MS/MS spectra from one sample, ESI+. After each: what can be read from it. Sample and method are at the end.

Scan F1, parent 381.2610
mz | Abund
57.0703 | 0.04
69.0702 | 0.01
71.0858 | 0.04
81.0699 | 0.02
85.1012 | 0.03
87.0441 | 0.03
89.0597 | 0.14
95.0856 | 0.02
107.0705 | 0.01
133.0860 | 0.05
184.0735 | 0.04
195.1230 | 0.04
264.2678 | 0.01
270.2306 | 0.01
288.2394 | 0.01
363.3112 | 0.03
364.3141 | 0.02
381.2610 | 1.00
By mass alone: 107.0705 C4H11O3+, 95.0856 C7H11+, 89.0597 C4H9O2+, 87.0441 C4H7O2+, 85.1012 C6H13+, 81.0699 C6H9+, 71.0858 C5H11+, 69.0702 C5H9+, 57.0703 C4H9+. Possible markers: 89.0597 (polyethylene glycol unit). No formula scored well. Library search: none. It comes off at 5.5 min.

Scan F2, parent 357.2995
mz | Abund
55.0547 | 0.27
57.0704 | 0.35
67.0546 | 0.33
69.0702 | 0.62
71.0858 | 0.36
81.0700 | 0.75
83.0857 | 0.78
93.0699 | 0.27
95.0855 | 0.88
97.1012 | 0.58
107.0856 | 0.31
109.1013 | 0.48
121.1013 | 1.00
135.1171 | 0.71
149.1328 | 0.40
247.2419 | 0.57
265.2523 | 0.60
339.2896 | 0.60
Tentatively the lipid MG 18:1 (C21H40O4, [M+H]+). It comes off at 5.7 min.
Peaks: m/z 339.2896 C21H39O3+ loss of H2O | m/z 265.2523 C18H33O+ loss of C3H8O3 | m/z 247.2419 C18H31+ | m/z 149.1328 C11H17+ | m/z 135.1171 C10H15+ | m/z 121.1013 C9H13+ | m/z 109.1013 C8H13+ | m/z 107.0856 C8H11+ | m/z 97.1012 C7H13+ | m/z 95.0855 C7H11+ | m/z 93.0699 C7H9+ | m/z 83.0857 C6H11+ | m/z 81.0700 C6H9+ | m/z 71.0858 C5H11+ | m/z 69.0702 C5H9+ | m/z 67.0546 C5H7+ | m/z 57.0704 C4H9+ | m/z 55.0547 C4H7+

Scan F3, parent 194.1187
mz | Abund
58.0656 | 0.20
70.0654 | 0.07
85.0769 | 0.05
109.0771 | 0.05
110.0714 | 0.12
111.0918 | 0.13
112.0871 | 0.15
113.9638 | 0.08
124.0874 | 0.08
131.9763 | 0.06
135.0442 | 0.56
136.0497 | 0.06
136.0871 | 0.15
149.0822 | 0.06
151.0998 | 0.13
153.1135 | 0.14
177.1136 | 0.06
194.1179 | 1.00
Ion formula probably C11H16NO2+. This scan alone may not settle the call. It comes off at 5.6 min.
Peaks: m/z 194.1179 C11H16NO2+ precursor | m/z 151.0998 C9H13NO+• | m/z 135.0442 C8H7O2+ loss of C3H9N | m/z 70.0654 C4H8N+ | m/z 58.0656 C3H8N+

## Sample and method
Sample origin: Mus musculus
Mass spectrometer: Q-Exactive
Preparation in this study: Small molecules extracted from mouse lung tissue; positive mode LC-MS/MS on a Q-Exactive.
Latitude and longitude as deposited: 32.84 N, 117.26 W
Material: lung tissue
Treatment: intermittent hypoxia/hypercapnia (IHH)
Method: positive mode LC-MS/MS, Q-Exactive
Genotype: LDLR knockout
Setting: In chamber
Time: 6 weeks
Medium: high-fat diet
Project: Mouse Lung Tissue Extract
Tags: Mouse, Lung
Repository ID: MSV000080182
